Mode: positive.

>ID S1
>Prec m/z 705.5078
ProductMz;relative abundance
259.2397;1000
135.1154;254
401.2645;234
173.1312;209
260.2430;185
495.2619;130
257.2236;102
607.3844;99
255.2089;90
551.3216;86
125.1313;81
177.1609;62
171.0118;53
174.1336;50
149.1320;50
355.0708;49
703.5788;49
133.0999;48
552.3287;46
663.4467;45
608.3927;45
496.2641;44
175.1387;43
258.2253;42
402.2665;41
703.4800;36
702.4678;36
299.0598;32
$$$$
Ion C45H69O6+, likely [M+H]+ of C45H68O6; structure open. A better scan would help confirm this. Elutes at 10.3 min.
Structure candidates for C45H68O6 [M+H]+, most likely first: CC(C)c1ccc2c(c1)CCC1C(C)(C(=O)OCC(CO)(CO)COC(=O)C3(C)CCCC4(C)C5CCC(C(C)C)C=C5CCC34)CCCC21C (in silico), p=6%; CC(C)C1=CC2=CCC3C(C)(C(=O)OCCOCCOCOC(=O)C4(C)CCCC5(C)C6CCC(C(C)C)=CC6=CCC45)CCCC3(C)C2CC1, p=4%; not listed, p=90%
Assigned peaks: 401.2645 C25H37O4+; 259.2397 C19H31+; 257.2236 C19H29+; 255.2089 C19H27+; 177.1609 C13H21+; 173.1312 C13H17+; 149.1320 C11H17+; 135.1154 C10H15+; 133.0999 C10H13+; 125.1313 C9H17+

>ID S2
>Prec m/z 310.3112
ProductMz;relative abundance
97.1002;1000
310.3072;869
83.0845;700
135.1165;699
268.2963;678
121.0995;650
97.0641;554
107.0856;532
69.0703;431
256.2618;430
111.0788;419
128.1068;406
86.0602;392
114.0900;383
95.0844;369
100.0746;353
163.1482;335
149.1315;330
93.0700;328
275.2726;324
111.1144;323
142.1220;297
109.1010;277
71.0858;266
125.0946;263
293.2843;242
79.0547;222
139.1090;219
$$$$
Ion C20H40NO+, likely [M+H]+ of C20H39NO; structure open. Elutes at 8.6 min.
Assigned peaks: 310.3072 C20H40NO+ precursor; 293.2843 C20H37O+; 275.2726 C20H35+; 268.2963 C18H38N+; 256.2618 C16H34NO+; 163.1482 C12H19+; 149.1315 C11H17+; 142.1220 C8H16NO+; 135.1165 C10H15+; 128.1068 C7H14NO+; 125.0946 C8H13O+; 121.0995 C9H13+; 114.0900 C6H12NO+; 111.1144 C8H15+; 111.0788 C7H11O+; 109.1010 C8H13+; 107.0856 C8H11+; 100.0746 C5H10NO+; 97.1002 C7H13+; 97.0641 C6H9O+; 95.0844 C7H11+; 93.0700 C7H9+; 86.0602 C4H8NO+; 83.0845 C6H11+; 79.0547 C6H7+; 71.0858 C5H11+; 69.0703 C5H9+

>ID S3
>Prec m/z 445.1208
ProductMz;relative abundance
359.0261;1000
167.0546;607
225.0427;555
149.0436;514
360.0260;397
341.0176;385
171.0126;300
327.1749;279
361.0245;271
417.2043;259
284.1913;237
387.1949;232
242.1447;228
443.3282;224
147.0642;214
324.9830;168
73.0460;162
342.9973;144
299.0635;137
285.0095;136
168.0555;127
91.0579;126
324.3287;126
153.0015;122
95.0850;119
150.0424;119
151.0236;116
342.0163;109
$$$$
Likely siloxane background ion. Elutes at 9.0 min.

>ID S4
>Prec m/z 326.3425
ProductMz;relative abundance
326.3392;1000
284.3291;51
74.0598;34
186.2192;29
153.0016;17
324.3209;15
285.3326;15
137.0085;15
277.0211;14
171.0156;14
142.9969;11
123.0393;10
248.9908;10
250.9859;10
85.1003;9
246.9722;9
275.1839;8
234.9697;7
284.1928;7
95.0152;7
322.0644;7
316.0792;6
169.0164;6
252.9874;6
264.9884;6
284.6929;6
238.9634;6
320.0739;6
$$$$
Best ion formula, uncertain: C21H44NO+. Elutes at 10.1 min.

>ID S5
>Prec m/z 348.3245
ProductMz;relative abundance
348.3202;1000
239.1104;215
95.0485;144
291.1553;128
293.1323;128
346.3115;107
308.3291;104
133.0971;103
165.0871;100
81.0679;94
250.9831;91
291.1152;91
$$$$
Composition C21H43NNaO+; not identified further. Another ion of the same compound would help confirm this. Elutes at 9.5 min.

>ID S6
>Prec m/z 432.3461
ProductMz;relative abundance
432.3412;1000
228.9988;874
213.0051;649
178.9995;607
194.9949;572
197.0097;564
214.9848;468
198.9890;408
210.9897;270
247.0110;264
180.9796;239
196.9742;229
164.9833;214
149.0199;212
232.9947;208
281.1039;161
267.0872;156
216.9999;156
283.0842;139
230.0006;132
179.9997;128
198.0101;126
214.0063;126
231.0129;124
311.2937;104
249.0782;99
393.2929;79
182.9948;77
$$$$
Composition C25H47NNaO3+; not identified further. Another ion of the same compound would help confirm this. Some main peaks are unassigned, so the spectrum may be mixed. Elutes at 9.0 min.

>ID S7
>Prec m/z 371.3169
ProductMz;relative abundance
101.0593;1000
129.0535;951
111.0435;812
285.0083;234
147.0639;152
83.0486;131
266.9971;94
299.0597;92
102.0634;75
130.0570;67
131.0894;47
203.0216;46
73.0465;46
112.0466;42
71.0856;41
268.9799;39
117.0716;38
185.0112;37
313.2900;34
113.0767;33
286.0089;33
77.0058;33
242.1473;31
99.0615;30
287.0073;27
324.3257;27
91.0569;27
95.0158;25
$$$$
[M+H]+ of C22H42O4, probably Di(2-ethylhexyl) adipate, CCCCC(CC)COC(=O)CCCCC(=O)OCC(CC)CCCC. Likely class: Fatty Acyls. Elutes at 8.3 min.
Structure candidates for C22H42O4 [M+H]+, most likely first: Di(2-ethylhexyl) adipate, CCCCC(CC)COC(=O)CCCCC(=O)OCC(CC)CCCC, p=72%; Dioctyl adipate, CCCCCCCCOC(=O)CCCCC(=O)OCCCCCCCC, p=7%; not listed, p=21%
Assigned peaks: 147.0639 C6H11O4+; 129.0535 C6H9O3+; 111.0435 C6H7O2+; 101.0593 C5H9O2+; 83.0486 C5H7O+; 71.0856 C5H11+

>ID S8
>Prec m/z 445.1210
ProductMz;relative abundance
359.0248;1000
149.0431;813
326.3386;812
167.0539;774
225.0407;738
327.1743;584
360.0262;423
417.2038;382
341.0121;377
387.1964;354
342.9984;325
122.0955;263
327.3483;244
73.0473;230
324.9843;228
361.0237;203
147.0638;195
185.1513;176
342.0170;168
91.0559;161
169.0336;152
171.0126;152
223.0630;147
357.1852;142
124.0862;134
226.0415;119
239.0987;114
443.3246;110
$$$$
Likely siloxane background ion. Elutes at 9.5 min.

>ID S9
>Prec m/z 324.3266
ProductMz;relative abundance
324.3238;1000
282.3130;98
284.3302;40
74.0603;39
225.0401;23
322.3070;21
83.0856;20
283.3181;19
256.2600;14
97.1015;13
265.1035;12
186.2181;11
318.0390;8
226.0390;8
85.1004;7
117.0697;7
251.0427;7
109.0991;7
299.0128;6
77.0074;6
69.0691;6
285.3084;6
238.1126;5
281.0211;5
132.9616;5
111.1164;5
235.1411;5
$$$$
Best ion formula, uncertain: C21H42NO+. Elutes at 9.0 min.
Assigned peaks: 324.3238 C21H42NO+ precursor; 282.3130 C19H40N+; 256.2600 C16H34NO+; 111.1164 C8H15+; 109.0991 C8H13+; 97.1015 C7H13+; 85.1004 C6H13+; 83.0856 C6H11+; 74.0603 C3H8NO+; 69.0691 C5H9+

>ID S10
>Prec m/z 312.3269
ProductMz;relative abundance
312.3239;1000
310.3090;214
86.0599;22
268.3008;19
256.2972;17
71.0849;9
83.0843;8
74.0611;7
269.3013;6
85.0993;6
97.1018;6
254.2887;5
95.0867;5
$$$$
Best ion formula, uncertain: C20H42NO+. Elutes at 9.0 min.

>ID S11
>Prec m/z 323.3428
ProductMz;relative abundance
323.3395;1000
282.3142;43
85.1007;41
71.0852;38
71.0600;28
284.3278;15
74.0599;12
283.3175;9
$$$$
Best ion formula, uncertain: C21H43N2+. Elutes at 9.8 min.
Assigned peaks: 323.3395 C21H43N2+ precursor; 284.3278 C19H42N+; 282.3142 C19H40N+; 85.1007 C6H13+; 71.0852 C5H11+; 71.0600 C3H7N2+

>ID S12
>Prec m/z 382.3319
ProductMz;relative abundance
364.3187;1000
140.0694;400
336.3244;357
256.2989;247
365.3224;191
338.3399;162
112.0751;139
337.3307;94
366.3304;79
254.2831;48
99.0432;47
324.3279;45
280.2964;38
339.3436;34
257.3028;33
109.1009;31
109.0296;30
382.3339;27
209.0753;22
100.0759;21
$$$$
Ion C23H44NO3+, likely [M+H]+ of C23H43NO3; structure open. Elutes at 8.3 min.
Assigned peaks: 382.3339 C23H44NO3+ precursor; 364.3187 C23H42NO2+; 338.3399 C22H44NO+; 336.3244 C22H42NO+; 324.3279 C21H42NO+; 256.2989 C17H38N+; 254.2831 C17H36N+; 140.0694 C7H10NO2+; 112.0751 C6H10NO+; 99.0432 C5H7O2+

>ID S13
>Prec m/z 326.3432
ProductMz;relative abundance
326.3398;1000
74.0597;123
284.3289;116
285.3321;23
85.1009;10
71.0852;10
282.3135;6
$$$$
Ion C21H44NO+, likely [M+H]+ of C21H43NO; structure open. Elutes at 9.5 min.
Structure candidates for C21H43NO [M+H]+, most likely first: N-methyl-N-octadecylacetamide, CCCCCCCCCCCCCCCCCCN(C)C(C)=O, p=48%; not listed, p=52%
Assigned peaks: 326.3398 C21H44NO+ precursor; 284.3289 C19H42N+; 282.3135 C19H40N+; 85.1009 C6H13+; 74.0597 C3H8NO+; 71.0852 C5H11+

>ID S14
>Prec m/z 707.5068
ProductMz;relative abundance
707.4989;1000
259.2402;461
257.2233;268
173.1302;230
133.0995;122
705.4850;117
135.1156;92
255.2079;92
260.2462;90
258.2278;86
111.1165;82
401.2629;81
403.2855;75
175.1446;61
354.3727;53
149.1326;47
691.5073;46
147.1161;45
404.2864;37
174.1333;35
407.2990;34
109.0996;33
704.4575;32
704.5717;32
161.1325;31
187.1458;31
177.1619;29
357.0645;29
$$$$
Ion C45H69O6+, likely [M+H]+ of C45H68O6; structure open. The selected precursor is its M+2 isotope peak. Elutes at 10.3 min.

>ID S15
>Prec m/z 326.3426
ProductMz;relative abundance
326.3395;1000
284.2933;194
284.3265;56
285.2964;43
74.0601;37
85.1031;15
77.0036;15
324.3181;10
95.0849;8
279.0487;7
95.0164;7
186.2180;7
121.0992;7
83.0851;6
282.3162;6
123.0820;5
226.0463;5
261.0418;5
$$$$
Best ion formula, uncertain: C21H44NO+. Elutes at 8.7 min.
Assigned peaks: 326.3395 C21H44NO+ precursor; 284.3265 C19H42N+; 284.2933 C18H38NO+; 74.0601 C3H8NO+

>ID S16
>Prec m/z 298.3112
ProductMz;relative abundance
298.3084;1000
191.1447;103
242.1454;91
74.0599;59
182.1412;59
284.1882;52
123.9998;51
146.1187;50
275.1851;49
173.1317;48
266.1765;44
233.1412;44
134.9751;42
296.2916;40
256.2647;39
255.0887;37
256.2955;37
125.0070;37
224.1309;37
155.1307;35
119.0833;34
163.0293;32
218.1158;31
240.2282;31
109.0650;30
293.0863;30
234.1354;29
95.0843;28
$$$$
Best ion formula, uncertain: C19H40NO+. A better scan would help confirm this. Elutes at 9.7 min.

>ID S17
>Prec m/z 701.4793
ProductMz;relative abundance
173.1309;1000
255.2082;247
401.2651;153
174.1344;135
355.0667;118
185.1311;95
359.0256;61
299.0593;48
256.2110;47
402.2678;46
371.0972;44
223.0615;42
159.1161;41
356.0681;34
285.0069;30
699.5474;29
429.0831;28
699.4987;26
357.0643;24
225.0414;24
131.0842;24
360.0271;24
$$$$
Ion C45H65O6+, likely [M+H]+ of C45H64O6; structure open. Elutes at 9.6 min.
Structure candidates for C45H64O6 [M+H]+, most likely first: CC(C)c1ccc2c(c1)CCC1C(C)(C(=O)OCC(CO)(CO)COC(=O)C3(C)CCCC4(C)c5ccc(C(C)C)cc5CCC34)CCCC21C, p=49%; CC(C)c1ccc2c(c1)CCC1CC(C)(C(=O)OCC(CO)(CO)COC(=O)C3(C)CCC4(C)c5ccc(C(C)C)cc5CCC4C3)CCC21C, p=8%; CC(C)c1ccc2c(c1)CCC1C(C)C(C(=O)OCC(CO)(CO)COC(=O)C3(C)CCCC4(C)c5ccc(C(C)C)cc5CCC34)CCC21C, p=4%; not listed, p=39%
Assigned peaks: 401.2651 C25H37O4+; 255.2082 C19H27+; 223.0615 C11H11O5+; 185.1311 C14H17+; 173.1309 C13H17+; 159.1161 C12H15+

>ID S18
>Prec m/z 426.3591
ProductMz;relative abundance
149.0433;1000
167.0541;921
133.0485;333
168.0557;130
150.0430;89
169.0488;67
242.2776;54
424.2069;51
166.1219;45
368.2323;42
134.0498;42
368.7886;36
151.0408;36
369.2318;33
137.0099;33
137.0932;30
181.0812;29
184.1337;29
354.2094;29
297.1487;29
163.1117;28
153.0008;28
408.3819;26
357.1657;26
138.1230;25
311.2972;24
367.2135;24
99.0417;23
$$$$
Likely siloxane background ion. Elutes at 10.2 min.

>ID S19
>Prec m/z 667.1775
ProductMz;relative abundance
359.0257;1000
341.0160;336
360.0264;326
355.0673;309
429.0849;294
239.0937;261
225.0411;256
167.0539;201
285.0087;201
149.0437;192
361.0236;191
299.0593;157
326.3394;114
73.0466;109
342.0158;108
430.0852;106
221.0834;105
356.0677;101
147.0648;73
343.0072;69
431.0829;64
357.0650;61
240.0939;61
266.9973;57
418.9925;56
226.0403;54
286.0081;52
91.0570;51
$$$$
Likely siloxane background ion. Elutes at 9.5 min.

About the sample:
Acquired on: maXis
Study design: Tyrosine hydroxylase (TH)-expressing gut-associated neurons in mice were chemogenetically activated with an excitatory DREADD and C21, compared with control virus mice. Fecal samples were collected before and during treatment, and cecal contents at the end, for untargeted metabolomics.
Run type: blank
Accession: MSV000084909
